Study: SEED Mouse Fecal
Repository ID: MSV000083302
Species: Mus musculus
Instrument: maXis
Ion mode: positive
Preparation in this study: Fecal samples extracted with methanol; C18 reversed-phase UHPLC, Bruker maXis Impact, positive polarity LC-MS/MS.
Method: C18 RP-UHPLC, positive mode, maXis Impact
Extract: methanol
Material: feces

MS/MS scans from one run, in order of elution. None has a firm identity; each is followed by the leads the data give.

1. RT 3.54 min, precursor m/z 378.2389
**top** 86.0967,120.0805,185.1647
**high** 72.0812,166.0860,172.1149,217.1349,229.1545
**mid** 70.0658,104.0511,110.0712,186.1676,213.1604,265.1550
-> Tentatively Val-Ile-Phe, CCC(C)C(NC(=O)C(N)C(C)C)C(=O)NC(Cc1ccccc1)C(=O)O or a related isomer (C20H31N3O4, [M+H]+). Likely class: Polypeptides. Confidence 0.52.
Chance of each structure for C20H31N3O4 [M+H]+: Val-Leu-Phe, CC(C)CC(NC(=O)C(N)C(C)C)C(=O)NC(Cc1ccccc1)C(=O)O 0.19; Val-Ile-Phe, CCC(C)C(NC(=O)C(N)C(C)C)C(=O)NC(Cc1ccccc1)C(=O)O 0.08; none of these 0.73
Peak assignments: 70.0658 C4H8N+; 72.0812 C4H10N+; 86.0967 C5H12N+; 110.0712 C5H8N3+; 120.0805 C8H10N+; 166.0860 C9H12NO2+; 185.1647 C10H21N2O+; 213.1604 C11H21N2O2+; 217.1349 C13H17N2O+; 229.1545 C11H21N2O3+

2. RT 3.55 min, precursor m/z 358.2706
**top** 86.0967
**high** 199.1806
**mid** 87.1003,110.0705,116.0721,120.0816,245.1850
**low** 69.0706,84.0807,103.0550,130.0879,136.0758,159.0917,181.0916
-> Tentatively Leu-leu-leu, CC(C)CC(N)C(=O)NC(CC(C)C)C(=O)NC(CC(C)C)C(=O)O or a related isomer (C18H35N3O4, [M+H]+). Confidence 0.51.
Chance of each structure for C18H35N3O4 [M+H]+: Leu-leu-leu, CC(C)CC(N)C(=O)NC(CC(C)C)C(=O)NC(CC(C)C)C(=O)O 0.20; Ile-Ile-Ile, CCC(C)C(N)C(=O)NC(C(=O)NC(C(=O)O)C(C)CC)C(C)CC 0.05; none of these 0.75
Peak assignments: 86.0967 C5H12N+; 110.0705 C5H8N3+; 116.0721 C5H10NO2+; 120.0816 C8H10N+; 199.1806 C11H23N2O+; 245.1850 C12H25N2O3+

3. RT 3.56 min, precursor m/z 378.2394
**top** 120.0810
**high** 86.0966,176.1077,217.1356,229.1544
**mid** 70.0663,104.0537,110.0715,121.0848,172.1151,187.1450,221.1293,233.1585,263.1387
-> Tentatively Ile-Phe-Val, CCC(C)C(N)C(=O)NC(Cc1ccccc1)C(=O)NC(C(=O)O)C(C)C or a related isomer (C20H31N3O4, [M+H]+). Confidence 0.51.
Peak assignments: 70.0663 C4H8N+; 86.0966 C5H12N+; 110.0715 C5H8N3+; 120.0810 C8H10N+; 176.1077 C11H14NO+; 187.1450 C9H19N2O2+; 229.1544 C11H21N2O3+; 263.1387 C14H19N2O3+

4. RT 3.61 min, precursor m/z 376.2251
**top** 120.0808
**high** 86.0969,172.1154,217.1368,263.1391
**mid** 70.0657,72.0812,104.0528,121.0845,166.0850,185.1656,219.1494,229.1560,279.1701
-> Tentatively Met-Leu-Leu, CSCCC(N)C(=O)NC(CC(C)C)C(=O)NC(CC(C)C)C(=O)O or a related isomer (C17H33N3O4S, [M+H]+). A better scan would help confirm this. Confidence 0.51.
Peak assignments: 70.0657 C4H8N+; 72.0812 C4H10N+; 86.0969 C5H12N+; 104.0528 C4H10NS+; 120.0808 C8H10N+; 166.0850 C9H12NO2+; 172.1154 C9H18NS+; 185.1656 C10H21N2O+; 217.1368 C10H21N2OS+; 219.1494 C10H23N2OS+; 263.1391 C11H23N2O3S+

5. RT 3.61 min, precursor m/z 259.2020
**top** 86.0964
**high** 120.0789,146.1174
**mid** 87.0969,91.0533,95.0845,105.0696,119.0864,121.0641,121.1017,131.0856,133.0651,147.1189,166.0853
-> C13H27N2O3+; most likely C13H26N2O3 as [M+H]+. No structure assigned. A better scan would help confirm this. Confidence 0.73.
Peak assignments: 86.0964 C5H12N+; 91.0533 C7H7+; 95.0845 C7H11+; 105.0696 C8H9+; 119.0864 C9H11+; 120.0789 C8H10N+; 121.0641 C8H9O+; 121.1017 C9H13+; 131.0856 C10H11+; 133.0651 C9H9O+; 146.1174 C7H16NO2+

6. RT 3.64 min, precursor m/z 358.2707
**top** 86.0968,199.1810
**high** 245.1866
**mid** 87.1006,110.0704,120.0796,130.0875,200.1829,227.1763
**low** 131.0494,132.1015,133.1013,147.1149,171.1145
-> C18H36N3O4+; most likely C18H35N3O4 as [M+H]+. No structure assigned. Confidence 0.94.
Chance of each structure for C18H35N3O4 [M+H]+: Leu-leu-leu, CC(C)CC(N)C(=O)NC(CC(C)C)C(=O)NC(CC(C)C)C(=O)O 0.15; Ile-Ile-Ile, CCC(C)C(N)C(=O)NC(C(=O)NC(C(=O)O)C(C)CC)C(C)CC 0.04; none of these 0.81
Peak assignments: 86.0968 C5H12N+; 110.0704 C5H8N3+; 120.0796 C8H10N+; 130.0875 C6H12NO2+; 199.1810 C11H23N2O+

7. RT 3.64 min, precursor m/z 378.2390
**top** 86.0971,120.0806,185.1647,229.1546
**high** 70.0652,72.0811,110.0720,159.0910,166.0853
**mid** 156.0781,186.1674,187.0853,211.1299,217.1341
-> C20H32N3O4+; most likely C20H31N3O4 as [M+H]+. No structure assigned. Confidence 0.90.
Peak assignments: 70.0652 C4H8N+; 72.0811 C4H10N+; 86.0971 C5H12N+; 110.0720 C5H8N3+; 120.0806 C8H10N+; 159.0910 C10H11N2+; 166.0853 C9H12NO2+; 185.1647 C10H21N2O+; 187.0853 C11H11N2O+; 217.1341 C13H17N2O+; 229.1546 C11H21N2O3+

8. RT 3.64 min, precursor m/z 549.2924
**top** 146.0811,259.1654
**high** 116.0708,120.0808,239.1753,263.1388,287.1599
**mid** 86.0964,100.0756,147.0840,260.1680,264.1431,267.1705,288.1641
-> Low-mass fragments fit 116.0708 C5H10NO2+, 86.0964 C5H12N+. No formula scored well. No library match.

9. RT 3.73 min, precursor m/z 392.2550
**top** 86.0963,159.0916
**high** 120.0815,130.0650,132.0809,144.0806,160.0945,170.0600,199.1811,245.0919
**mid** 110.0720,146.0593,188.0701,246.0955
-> C21H34N3O4+; most likely C21H33N3O4 as [M+H]+. No structure assigned. A better scan would help confirm this. Confidence 0.85.
Chance of each structure for C21H33N3O4 [M+H]+: Leu-Phe-Leu, CC(C)CC(N)C(=O)NC(Cc1ccccc1)C(=O)NC(CC(C)C)C(=O)O 0.08; Leu-Leu-Phe, CC(C)CC(N)C(=O)NC(CC(C)C)C(=O)NC(Cc1ccccc1)C(=O)O 0.04; none of these 0.88
Peak assignments: 86.0963 C5H12N+; 110.0720 C5H8N3+; 120.0815 C8H10N+; 130.0650 C9H8N+; 132.0809 C9H10N+; 144.0806 C10H10N+; 146.0593 C9H8NO+; 159.0916 C10H11N2+; 170.0600 C11H8NO+; 188.0701 C11H10NO2+; 199.1811 C11H23N2O+

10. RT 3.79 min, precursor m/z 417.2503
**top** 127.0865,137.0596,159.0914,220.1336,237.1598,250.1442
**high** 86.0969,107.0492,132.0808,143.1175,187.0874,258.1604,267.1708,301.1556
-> C22H33N4O4+; most likely C22H32N4O4 as [M+H]+. No structure assigned. Likely class: Polypeptides. A better scan would help confirm this. Confidence 0.93.
Chance of each structure for C22H32N4O4 [M+H]+: CC(C)CC(NC(=O)C(Cc1c[nH]c2ccccc12)NC(=O)C(N)C(C)C)C(=O)O 0.07; CCC(C)C(NC(=O)C(Cc1c[nH]c2ccccc12)NC(=O)C(N)C(C)C)C(=O)O 0.04; none of these 0.89
Peak assignments: 86.0969 C5H12N+; 107.0492 C7H7O+; 127.0865 C6H11N2O+; 132.0808 C9H10N+; 137.0596 C8H9O2+; 143.1175 C7H15N2O+; 159.0914 C10H11N2+; 187.0874 C11H11N2O+; 220.1336 C13H18NO2+; 237.1598 C13H21N2O2+; 250.1442 C14H20NO3+; 258.1604 C15H20N3O+; 301.1556 C17H21N2O3+

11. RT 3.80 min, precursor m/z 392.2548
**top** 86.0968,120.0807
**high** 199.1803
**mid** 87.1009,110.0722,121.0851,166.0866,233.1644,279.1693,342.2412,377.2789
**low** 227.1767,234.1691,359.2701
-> Tentatively Leu-Ile-Phe, CCC(C)C(NC(=O)C(N)CC(C)C)C(=O)NC(Cc1ccccc1)C(=O)O or a related isomer (C21H33N3O4, [M+H]+). Likely class: Polypeptides. Confidence 0.52.
Chance of each structure for C21H33N3O4 [M+H]+: Leu-Leu-Phe, CC(C)CC(N)C(=O)NC(CC(C)C)C(=O)NC(Cc1ccccc1)C(=O)O 0.14; Ile-Leu-Phe, CCC(C)C(N)C(=O)NC(CC(C)C)C(=O)NC(Cc1ccccc1)C(=O)O 0.05; Ile-Ile-Phe, CCC(C)C(N)C(=O)NC(C(=O)NC(Cc1ccccc1)C(=O)O)C(C)CC 0.04; Leu-Ile-Phe, CCC(C)C(NC(=O)C(N)CC(C)C)C(=O)NC(Cc1ccccc1)C(=O)O 0.03; none of these 0.74
Peak assignments: 86.0968 C5H12N+; 120.0807 C8H10N+; 166.0866 C9H12NO2+; 199.1803 C11H23N2O+; 233.1644 C14H21N2O+; 279.1693 C15H23N2O3+; 342.2412 C17H32N3O4+ (C4H2 lost)

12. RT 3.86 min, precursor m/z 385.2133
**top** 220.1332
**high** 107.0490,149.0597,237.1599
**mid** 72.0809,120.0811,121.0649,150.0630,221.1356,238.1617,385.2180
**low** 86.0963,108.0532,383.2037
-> Ion formula C22H29N2O4+; adduct and structure open. A better scan would help confirm this. Confidence 0.96.
Peak assignments: 72.0809 C4H10N+; 107.0490 C7H7O+; 120.0811 C8H10N+; 121.0649 C8H9O+; 149.0597 C9H9O2+; 220.1332 C13H18NO2+; 237.1599 C13H21N2O2+

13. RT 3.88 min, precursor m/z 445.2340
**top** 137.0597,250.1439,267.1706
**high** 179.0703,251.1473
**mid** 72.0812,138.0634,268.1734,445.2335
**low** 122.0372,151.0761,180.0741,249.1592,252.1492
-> Tentatively JBIR-94, COc1cc(CCC(=O)NCCCCNC(=O)CCc2ccc(O)c(OC)c2)ccc1O (C24H32N2O6, [M+H]+). Confidence 0.69.
Chance of each structure for C24H32N2O6 [M+H]+: JBIR-94, COc1cc(CCC(=O)NCCCCNC(=O)CCc2ccc(O)c(OC)c2)ccc1O 0.69; none of these 0.31
Peak assignments: 72.0812 C4H10N+; 137.0597 C8H9O2+; 179.0703 C10H11O3+; 250.1439 C14H20NO3+; 445.2335 C24H33N2O6+ (precursor)

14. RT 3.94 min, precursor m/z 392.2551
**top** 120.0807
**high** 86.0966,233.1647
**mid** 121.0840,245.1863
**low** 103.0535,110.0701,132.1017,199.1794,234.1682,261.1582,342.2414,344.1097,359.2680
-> Tentatively Phe-Ile-Leu, CCC(C)C(NC(=O)C(N)Cc1ccccc1)C(=O)NC(CC(C)C)C(=O)O or a related isomer (C21H33N3O4, [M+H]+). Confidence 0.52.
Peak assignments: 86.0966 C5H12N+; 120.0807 C8H10N+; 233.1647 C14H21N2O+

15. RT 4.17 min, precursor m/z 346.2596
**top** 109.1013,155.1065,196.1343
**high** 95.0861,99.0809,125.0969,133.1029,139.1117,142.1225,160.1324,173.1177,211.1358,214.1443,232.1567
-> C18H36NO5+; most likely C18H35NO5 as [M+H]+. No structure assigned. Confidence 0.81.
Peak assignments: 95.0861 C7H11+; 99.0809 C6H11O+; 109.1013 C8H13+; 125.0969 C8H13O+; 139.1117 C9H15O+; 142.1225 C8H16NO+; 155.1065 C9H15O2+; 160.1324 C8H18NO2+; 173.1177 C9H17O3+; 214.1443 C11H20NO3+

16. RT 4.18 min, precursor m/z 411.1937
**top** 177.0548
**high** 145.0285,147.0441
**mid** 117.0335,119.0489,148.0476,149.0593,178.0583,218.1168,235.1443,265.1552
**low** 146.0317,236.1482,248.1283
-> [M+H]+ of C23H26N2O5, probably COc1cc(C=CC(=O)NCCCCNC(=O)C=Cc2ccc(O)cc2)ccc1O. Confidence 0.72.
Chance of each structure for C23H26N2O5 [M+H]+: COc1cc(C=CC(=O)NCCCCNC(=O)C=Cc2ccc(O)cc2)ccc1O 0.72; Coumaroyl feruloylputrescine, COc1cc(C=CC(=O)N(CCCCN)C(=O)C=Cc2ccc(O)cc2)ccc1O 0.04; none of these 0.24
Peak assignments: 117.0335 C8H5O+; 119.0489 C8H7O+ (*C=Cc1ccc(O)cc1); 145.0285 C9H5O2+; 147.0441 C9H7O2+ coumaroyl acylium; 149.0593 C9H9O2+; 177.0548 C10H9O3+ feruloyl acylium; 218.1168 C13H16NO2+ (*CCCCNC(=O)C=Cc1ccc(O)cc1); 235.1443 C13H19N2O2+ (*NCCCCNC(=O)C=Cc1ccc(O)cc1)

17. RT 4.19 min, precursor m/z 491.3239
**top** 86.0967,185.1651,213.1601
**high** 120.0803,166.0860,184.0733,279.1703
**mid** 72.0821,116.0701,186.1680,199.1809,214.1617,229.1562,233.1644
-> Low-mass fragments fit 116.0701 C5H10NO2+, 86.0967 C5H12N+, 72.0821 C4H10N+. Ranked ion formulas (unconfirmed): C31H43N2O3+ (score 0.22, explains 89%). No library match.

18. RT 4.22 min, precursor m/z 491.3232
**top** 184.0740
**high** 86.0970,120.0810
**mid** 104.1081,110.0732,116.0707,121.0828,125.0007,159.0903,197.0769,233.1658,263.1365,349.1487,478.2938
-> A weak lead: SM 19:2;O2, C24H47N2O6P, [M+H]+. Confidence 0.58.
Peak assignments: 86.0970 C5H12N+; 104.1081 C5H14NO+; 116.0707 C5H10NO2+; 120.0810 C8H10N+; 125.0007 C2H6O4P+; 159.0903 C10H11N2+; 263.1365 C14H19N2O3+; 349.1487 C14H26N2O6P+

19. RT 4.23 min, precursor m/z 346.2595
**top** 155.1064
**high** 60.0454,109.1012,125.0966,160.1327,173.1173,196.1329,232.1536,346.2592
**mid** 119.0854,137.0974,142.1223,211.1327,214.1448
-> C18H36NO5+; most likely C18H35NO5 as [M+H]+. No structure assigned. Confidence 0.82.
Peak assignments: 60.0454 C2H6NO+; 109.1012 C8H13+; 119.0854 C9H11+; 125.0966 C8H13O+; 137.0974 C9H13O+; 142.1223 C8H16NO+; 155.1064 C9H15O2+; 160.1327 C8H18NO2+; 173.1173 C9H17O3+; 214.1448 C11H20NO3+; 232.1536 C11H22NO4+; 346.2592 C18H36NO5+ (precursor)

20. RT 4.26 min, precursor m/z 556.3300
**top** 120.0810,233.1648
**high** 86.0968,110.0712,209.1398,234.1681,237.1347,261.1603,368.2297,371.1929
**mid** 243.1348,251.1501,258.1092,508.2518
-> Low-mass fragments fit 86.0968 C5H12N+. Often a marker: 86.0968 (leucine or isoleucine immonium); isomers are possible. No formula scored well. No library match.

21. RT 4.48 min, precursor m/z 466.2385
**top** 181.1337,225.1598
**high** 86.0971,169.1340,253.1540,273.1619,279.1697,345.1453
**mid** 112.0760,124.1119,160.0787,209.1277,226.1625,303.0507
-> C23H36N3O5S+; most likely C23H35N3O5S as [M+H]+. No structure assigned. Confidence 0.89.
Peak assignments: 86.0971 C5H12N+; 112.0760 C6H10NO+; 124.1119 C8H14N+; 160.0787 C7H14NOS+; 169.1340 C9H17N2O+; 181.1337 C10H17N2O+; 209.1277 C11H17N2O2+; 225.1598 C12H21N2O2+; 253.1540 C13H21N2O3+

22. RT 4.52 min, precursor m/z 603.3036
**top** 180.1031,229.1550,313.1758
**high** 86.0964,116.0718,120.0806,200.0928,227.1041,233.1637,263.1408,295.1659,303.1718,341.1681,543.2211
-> Tentative composition C30H43N4O9+. Confidence 0.53.
Peak assignments: 86.0964 C5H12N+; 116.0718 C5H10NO2+; 120.0806 C8H10N+; 180.1031 C10H14NO2+; 200.0928 C9H14NO4+; 229.1550 C11H21N2O3+; 233.1637 C14H21N2O+

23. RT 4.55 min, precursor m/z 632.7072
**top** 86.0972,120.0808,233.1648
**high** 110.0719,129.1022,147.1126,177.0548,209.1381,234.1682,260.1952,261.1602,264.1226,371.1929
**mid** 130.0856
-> Low-mass fragments fit 86.0972 C5H12N+. Often a marker: 86.0972 (leucine or isoleucine immonium); isomers are possible. No formula scored well. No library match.

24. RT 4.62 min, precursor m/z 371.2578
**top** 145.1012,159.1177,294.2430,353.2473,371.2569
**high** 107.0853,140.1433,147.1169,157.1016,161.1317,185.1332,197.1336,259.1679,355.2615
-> C24H35O3+; most likely C24H38O5 as [M+H-2H2O]+. No structure assigned. Likely class: Steroids and steroid derivatives. Confidence 0.82.
Peak assignments: 107.0853 C8H11+; 145.1012 C11H13+; 147.1169 C11H15+; 157.1016 C12H13+; 159.1177 C12H15+; 161.1317 C12H17+; 185.1332 C14H17+; 197.1336 C15H17+; 259.1679 C17H23O2+; 353.2473 C24H33O2+ (H2O lost); 371.2569 C24H35O3+ (precursor)

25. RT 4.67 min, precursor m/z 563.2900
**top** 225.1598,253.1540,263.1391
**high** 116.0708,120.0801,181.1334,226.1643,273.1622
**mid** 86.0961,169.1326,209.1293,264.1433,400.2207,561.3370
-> Tentative composition C28H43N4O6S+. Confidence 0.53.
Peak assignments: 86.0961 C5H12N+; 116.0708 C5H10NO2+; 120.0801 C8H10N+; 169.1326 C9H17N2O+; 181.1334 C10H17N2O+; 225.1598 C12H21N2O2+; 253.1540 C13H21N2O3+

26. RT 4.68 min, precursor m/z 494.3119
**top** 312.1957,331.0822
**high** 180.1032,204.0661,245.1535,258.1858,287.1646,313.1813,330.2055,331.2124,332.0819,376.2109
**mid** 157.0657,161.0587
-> C27H44NO7+; most likely C27H43NO7 as [M+H]+. No structure assigned. A better scan would help confirm this. Confidence 0.79.
Peak assignments: 157.0657 C11H9O+; 161.0587 C10H9O2+; 180.1032 C10H14NO2+; 204.0661 C11H10NO3+; 245.1535 C16H21O2+; 258.1858 C17H24NO+; 287.1646 C18H23O3+; 330.2055 C20H28NO3+; 331.2124 C17H31O6+; 376.2109 C21H30NO5+

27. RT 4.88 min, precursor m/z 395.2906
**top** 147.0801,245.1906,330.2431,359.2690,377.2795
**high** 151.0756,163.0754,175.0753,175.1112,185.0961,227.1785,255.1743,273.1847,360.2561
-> C22H39N2O4+; most likely C22H38N2O4 as [M+H]+. No structure assigned. Confidence 0.77.
Peak assignments: 147.0801 C10H11O+; 151.0756 C9H11O2+; 163.0754 C10H11O2+; 175.0753 C11H11O2+; 175.1112 C12H15O+; 185.0961 C13H13O+; 245.1906 C17H25O+; 330.2431 C21H32NO2+ (CH7NO2 lost); 359.2690 C22H35N2O2+ (2 H2O lost); 360.2561 C22H34NO3+ (H2O + NH3 lost); 377.2795 C22H37N2O3+ (H2O lost)

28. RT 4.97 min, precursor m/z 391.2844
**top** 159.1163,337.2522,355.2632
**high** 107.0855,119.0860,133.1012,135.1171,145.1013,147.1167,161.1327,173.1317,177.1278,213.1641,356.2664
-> C24H39O4+; most likely C24H38O4 as [M+H]+. No structure assigned. A better scan would help confirm this. Confidence 0.76.
Chance of each structure: CC(CCC(=O)O)C1CCC2C3CC(=O)C4CC(O)CCC4(C)C3CCC12C as [M+H]+ 0.14; 3beta,7beta-Dihydroxychol-5-en-24-oic Acid, CC(CCC(=O)O)C1CCC2C3C(O)C=C4CC(O)CCC4(C)C3CCC12C as [M+H]+ 0.06; Muricholic acid, CC(CCC(=O)O)C1CCC2C3C(O)C(O)C4CC(O)CCC4(C)C3CCC12C as [M+H-H2O]+ 0.04; 12alpha-hydroxy-3-oxo-5beta-cholan-24-oate, CC(CCC(=O)O)C1CCC2C3CCC4CC(=O)CCC4(C)C3CC(O)C12C as [M+H]+ 0.03; none of these 0.73
Peak assignments: 107.0855 C8H11+; 119.0860 C9H11+; 133.1012 C10H13+; 135.1171 C10H15+; 145.1013 C11H13+; 147.1167 C11H15+; 159.1163 C12H15+; 161.1327 C12H17+; 173.1317 C13H17+; 177.1278 C12H17O+; 213.1641 C16H21+; 337.2522 C24H33O+ (3 H2O lost); 355.2632 C24H35O2+ (2 H2O lost)

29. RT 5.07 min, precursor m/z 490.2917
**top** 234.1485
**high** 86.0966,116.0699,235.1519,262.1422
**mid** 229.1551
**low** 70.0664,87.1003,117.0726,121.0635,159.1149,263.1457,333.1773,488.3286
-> Low-mass fragments fit 116.0699 C5H10NO2+, 86.0966 C5H12N+. Often a marker: 86.0966 (leucine or isoleucine immonium); isomers are possible. No formula scored well. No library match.
